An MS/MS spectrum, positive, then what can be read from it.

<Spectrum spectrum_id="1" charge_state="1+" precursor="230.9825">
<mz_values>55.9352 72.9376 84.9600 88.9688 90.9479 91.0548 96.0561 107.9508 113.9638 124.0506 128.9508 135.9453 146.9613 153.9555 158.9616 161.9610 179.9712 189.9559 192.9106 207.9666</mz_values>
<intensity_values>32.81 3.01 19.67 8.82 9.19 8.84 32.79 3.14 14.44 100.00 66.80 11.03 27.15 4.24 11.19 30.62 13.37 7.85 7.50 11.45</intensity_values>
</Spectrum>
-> Likely inorganic or metal-containing ion. RT 1.8 min.

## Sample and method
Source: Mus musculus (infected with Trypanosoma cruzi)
Instrument: Q Exactive
Preparation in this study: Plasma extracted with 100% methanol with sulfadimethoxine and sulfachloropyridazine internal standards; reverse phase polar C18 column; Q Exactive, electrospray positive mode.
Method: polar C18, positive mode, Q Exactive
Extract: methanol (100%)
Material: blood plasma
Treatment: carnitine
Latitude and longitude as deposited: 35.19 N, 97.44 W
Health: acute Chagas disease
Title: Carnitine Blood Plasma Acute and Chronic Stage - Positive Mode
